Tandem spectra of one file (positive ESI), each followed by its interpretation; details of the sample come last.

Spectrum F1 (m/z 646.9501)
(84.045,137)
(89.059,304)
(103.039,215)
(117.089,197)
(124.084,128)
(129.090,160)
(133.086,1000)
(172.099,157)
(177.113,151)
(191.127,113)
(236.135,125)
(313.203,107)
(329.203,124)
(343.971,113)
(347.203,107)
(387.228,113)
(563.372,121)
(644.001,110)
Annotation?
Low-mass fragments fit 103.039 C4H7O3+, 89.059 C4H9O2+, 84.045 C4H6NO+. Possible markers: 89.059 (polyethylene glycol unit). RT 471 s.

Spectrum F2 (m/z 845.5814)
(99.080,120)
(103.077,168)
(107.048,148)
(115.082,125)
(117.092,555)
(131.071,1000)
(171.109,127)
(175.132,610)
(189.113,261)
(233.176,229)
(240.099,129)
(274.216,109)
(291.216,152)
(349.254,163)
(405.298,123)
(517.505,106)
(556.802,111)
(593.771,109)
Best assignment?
Low-mass fragments fit 117.092 C6H13O2+, 103.077 C5H11O2+. RT 400 s.

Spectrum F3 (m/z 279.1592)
(93.034,14)
(121.029,102) <C7H5O2+>
(149.024,1000) <C8H5O3+>
(150.026,120)
(151.030,22)
(167.032,12)
What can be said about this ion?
Ion C16H23O4+, likely [M+H]+ of C16H22O4; structure open. Likely class: Benzene and substituted derivatives. RT 427 s.
Possible structures for C16H22O4 [M+H]+ (probability): Dibutyl phthalate, CCCCOC(=O)c1ccccc1C(=O)OCCCC, p=0.30; Diisobutyl phthalate, CC(C)COC(=O)c1ccccc1C(=O)OCC(C)C, p=0.15; MEHP, CCCCC(CC)COC(=O)c1ccccc1C(=O)O, p=0.03; none of these, p=0.52

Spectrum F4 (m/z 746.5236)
(103.076,165) <C5H11O2+>
(117.057,90)
(117.091,144) <C6H13O2+>
(129.050,161)
(131.071,1000) <C6H11O3+>
(157.124,88)
(172.099,228)
(189.113,428) <C9H17O4+>
(226.911,81)
(233.173,102)
(247.154,119) <C12H23O5+>
(251.191,106)
(300.822,91)
(303.220,125)
(305.197,122) <C15H29O6+>
(392.162,82)
(718.764,81)
(743.339,84)
Annotation?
Ion formula probably C36H76NO14+. Another ion of the same compound would help confirm this. RT 367 s.

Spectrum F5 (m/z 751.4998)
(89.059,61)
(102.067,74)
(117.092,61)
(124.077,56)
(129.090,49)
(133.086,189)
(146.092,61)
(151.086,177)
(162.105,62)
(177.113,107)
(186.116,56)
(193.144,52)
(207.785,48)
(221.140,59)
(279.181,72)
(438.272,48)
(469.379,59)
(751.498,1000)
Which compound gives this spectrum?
Low-mass fragments fit 146.092 C5H12N3O2+, 124.077 C7H10NO+, 89.059 C4H9O2+. Possible markers: 89.059 (polyethylene glycol unit). RT 494 s.

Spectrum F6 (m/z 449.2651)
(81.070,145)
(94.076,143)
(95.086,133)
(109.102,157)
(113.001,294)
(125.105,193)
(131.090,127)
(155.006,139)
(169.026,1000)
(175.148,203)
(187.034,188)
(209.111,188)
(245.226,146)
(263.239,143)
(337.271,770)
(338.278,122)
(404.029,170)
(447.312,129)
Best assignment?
Tentatively CCCCCC=CCC=CCCCCCCCC(=O)OCC(O)COP(=O)(O)OC or a related isomer (C22H41O7P, [M+H]+). RT 420 s.

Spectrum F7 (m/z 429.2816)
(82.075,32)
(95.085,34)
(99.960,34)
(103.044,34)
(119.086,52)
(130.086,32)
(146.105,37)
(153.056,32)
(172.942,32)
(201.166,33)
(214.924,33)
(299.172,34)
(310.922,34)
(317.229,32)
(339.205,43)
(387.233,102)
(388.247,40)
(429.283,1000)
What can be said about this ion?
Low-mass fragments fit 119.086 C9H11+, 95.085 C7H11+. RT 330 s.

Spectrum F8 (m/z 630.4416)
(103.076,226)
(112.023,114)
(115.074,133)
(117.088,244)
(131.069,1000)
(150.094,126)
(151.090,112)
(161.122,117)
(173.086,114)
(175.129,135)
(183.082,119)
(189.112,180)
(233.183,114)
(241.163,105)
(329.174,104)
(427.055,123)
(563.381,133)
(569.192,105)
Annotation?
Ion formula probably C30H64NO12+. RT 330 s.

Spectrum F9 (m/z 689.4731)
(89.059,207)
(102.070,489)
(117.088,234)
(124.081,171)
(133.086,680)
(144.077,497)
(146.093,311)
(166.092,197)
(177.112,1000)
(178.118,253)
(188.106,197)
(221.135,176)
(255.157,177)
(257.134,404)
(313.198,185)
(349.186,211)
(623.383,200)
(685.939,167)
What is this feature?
Low-mass fragments fit 89.059 C4H9O2+. Possible markers: 89.059 (polyethylene glycol unit). RT 483 s.

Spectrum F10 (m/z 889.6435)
(88.049,100)
(99.081,138) <C6H11O+>
(115.076,112) <C6H11O2+>
(117.091,1000) <C6H13O2+>
(117.131,74)
(118.093,75)
(172.095,95)
(175.132,417) <C9H19O3+>
(176.136,114)
(218.083,71)
(221.133,75) <C17H17+>
(232.177,73)
(233.175,287) <C12H25O4+>
(256.159,73)
(300.911,78)
(321.040,86)
(384.261,75)
(412.947,79)
Annotation?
Ion formula probably C45H93O16+. RT 416 s.
Possible structures for C45H92O16 [M+H]+ (probability): CC(O)COC(C)COC(C)COC(C)COC(C)COC(C)COC(C)COC(C)COC(C)COC(C)COC(C)COC(C)COC(C)COC(C)COC(C)CO, p=0.14; none of these, p=0.86

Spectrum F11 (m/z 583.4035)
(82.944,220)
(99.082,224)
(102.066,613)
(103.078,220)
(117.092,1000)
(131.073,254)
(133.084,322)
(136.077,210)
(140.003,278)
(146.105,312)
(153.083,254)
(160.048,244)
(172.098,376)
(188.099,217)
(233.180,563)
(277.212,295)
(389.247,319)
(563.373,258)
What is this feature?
Low-mass fragments fit 117.092 C6H13O2+, 99.082 C6H11O+. RT 476 s.

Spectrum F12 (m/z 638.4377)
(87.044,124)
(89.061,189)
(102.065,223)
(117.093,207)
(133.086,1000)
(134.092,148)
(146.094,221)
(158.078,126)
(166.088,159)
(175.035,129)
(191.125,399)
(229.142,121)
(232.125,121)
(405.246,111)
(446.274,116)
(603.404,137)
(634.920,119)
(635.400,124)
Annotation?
Mass differences fit H2O + NH3 to 603.404. Low-mass fragments fit 102.065 C3H8N3O+, 89.061 C4H9O2+, 87.044 C4H7O2+. Possible markers: 89.061 (polyethylene glycol unit). RT 470 s.

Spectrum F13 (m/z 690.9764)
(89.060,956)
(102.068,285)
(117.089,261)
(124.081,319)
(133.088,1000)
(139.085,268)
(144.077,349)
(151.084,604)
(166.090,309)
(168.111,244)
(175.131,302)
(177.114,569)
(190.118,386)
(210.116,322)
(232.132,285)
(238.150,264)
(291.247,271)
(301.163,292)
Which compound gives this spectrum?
Low-mass fragments fit 89.060 C4H9O2+. Possible markers: 89.060 (polyethylene glycol unit). RT 468 s.

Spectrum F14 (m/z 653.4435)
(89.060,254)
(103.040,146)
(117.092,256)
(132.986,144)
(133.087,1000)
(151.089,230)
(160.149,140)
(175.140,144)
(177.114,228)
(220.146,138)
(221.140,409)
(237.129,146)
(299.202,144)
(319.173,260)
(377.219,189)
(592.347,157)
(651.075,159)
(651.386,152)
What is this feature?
Low-mass fragments fit 117.092 C6H13O2+, 89.060 C4H9O2+. Possible markers: 89.060 (polyethylene glycol unit). RT 451 s.

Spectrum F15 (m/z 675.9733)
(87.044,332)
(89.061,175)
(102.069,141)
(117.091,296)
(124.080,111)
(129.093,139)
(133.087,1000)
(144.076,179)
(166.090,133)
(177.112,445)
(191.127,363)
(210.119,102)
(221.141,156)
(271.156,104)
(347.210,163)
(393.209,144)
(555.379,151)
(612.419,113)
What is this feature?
Low-mass fragments fit 144.076 C5H10N3O2+, 89.061 C4H9O2+, 87.044 C4H7O2+. Possible markers: 89.061 (polyethylene glycol unit). RT 485 s.

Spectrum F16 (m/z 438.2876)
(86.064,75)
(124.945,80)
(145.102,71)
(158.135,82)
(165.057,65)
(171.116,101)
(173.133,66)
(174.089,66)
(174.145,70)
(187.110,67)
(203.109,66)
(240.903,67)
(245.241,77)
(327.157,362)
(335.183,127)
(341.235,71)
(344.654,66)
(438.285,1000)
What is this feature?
Low-mass fragments fit 173.133 C13H17+, 145.102 C11H13+. RT 400 s.

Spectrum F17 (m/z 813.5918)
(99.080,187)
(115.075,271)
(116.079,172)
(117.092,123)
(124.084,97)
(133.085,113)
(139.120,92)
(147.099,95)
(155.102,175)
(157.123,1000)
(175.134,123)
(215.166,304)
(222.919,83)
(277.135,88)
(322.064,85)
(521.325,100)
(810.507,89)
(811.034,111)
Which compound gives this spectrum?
Low-mass fragments fit 117.092 C6H13O2+. RT 466 s.

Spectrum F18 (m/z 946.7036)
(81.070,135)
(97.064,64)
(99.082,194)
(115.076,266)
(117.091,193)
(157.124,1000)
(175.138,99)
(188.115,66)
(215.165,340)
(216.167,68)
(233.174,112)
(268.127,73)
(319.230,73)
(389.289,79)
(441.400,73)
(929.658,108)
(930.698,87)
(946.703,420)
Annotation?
Low-mass fragments fit 157.124 C9H17O2+, 115.076 C6H11O2+, 99.082 C6H11O+, 81.070 C6H9+. RT 496 s.

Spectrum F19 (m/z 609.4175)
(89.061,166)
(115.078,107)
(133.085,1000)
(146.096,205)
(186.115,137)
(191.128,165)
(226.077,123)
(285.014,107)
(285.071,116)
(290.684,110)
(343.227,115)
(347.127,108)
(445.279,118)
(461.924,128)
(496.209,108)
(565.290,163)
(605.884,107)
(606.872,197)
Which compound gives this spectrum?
Low-mass fragments fit 146.096 C10H12N+, 89.061 C4H9O2+. Possible markers: 89.061 (polyethylene glycol unit). RT 456 s.

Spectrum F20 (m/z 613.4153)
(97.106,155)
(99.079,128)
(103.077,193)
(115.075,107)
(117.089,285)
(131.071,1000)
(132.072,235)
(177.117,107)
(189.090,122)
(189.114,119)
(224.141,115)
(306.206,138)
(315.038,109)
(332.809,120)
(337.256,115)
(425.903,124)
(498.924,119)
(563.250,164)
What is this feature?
Ion formula probably C30H61O12+. This scan alone may not settle the call. Much of the strong signal is not assigned to this ion. RT 331 s.

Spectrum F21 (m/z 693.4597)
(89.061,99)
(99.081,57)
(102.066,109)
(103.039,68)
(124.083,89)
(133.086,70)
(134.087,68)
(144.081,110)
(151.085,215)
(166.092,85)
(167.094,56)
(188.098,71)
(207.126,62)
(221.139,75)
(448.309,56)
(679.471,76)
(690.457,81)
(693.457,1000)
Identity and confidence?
Low-mass fragments fit 144.081 C10H10N+, 103.039 C4H7O3+, 89.061 C4H9O2+. Possible markers: 89.061 (polyethylene glycol unit). RT 467 s.

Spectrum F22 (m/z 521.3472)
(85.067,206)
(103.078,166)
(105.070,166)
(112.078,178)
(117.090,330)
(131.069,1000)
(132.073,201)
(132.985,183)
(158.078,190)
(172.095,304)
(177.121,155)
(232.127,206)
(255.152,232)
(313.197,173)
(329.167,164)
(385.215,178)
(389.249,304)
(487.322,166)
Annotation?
Low-mass fragments fit 105.070 C8H9+. RT 445 s.

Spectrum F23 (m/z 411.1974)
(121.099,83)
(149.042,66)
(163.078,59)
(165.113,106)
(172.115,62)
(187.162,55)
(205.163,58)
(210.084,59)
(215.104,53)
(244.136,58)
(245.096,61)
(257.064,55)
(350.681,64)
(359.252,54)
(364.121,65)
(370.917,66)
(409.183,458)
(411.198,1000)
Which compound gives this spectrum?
Unknown. RT 350 s.

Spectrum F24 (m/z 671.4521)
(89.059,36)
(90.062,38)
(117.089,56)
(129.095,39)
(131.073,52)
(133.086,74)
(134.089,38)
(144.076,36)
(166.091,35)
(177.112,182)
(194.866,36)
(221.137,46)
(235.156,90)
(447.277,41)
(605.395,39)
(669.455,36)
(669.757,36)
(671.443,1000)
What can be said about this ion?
Low-mass fragments fit 144.076 C5H10N3O2+, 89.059 C4H9O2+. Possible markers: 89.059 (polyethylene glycol unit). RT 467 s.

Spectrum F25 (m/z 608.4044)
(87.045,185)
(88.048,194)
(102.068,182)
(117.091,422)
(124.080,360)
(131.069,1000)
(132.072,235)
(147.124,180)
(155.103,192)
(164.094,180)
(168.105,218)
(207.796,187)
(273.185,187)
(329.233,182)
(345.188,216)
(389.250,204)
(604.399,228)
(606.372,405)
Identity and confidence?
Low-mass fragments fit 147.124 C5H15N4O+, 87.045 C4H7O2+. RT 488 s.

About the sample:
Organism or sample type: Zea mays
Instrument: maXis
Preparation in this study: Rhizosphere extracted with 80% methanol; maXis QTOF, C18 column, positive mode, 5 µL injection.
Run details: extract: 80% methanol; method: C18 column, positive mode, maXis; material: maize rhizosphere; treatment: LB only (control)
Dataset: 2015 10 05 BacilliInteractions
Accession: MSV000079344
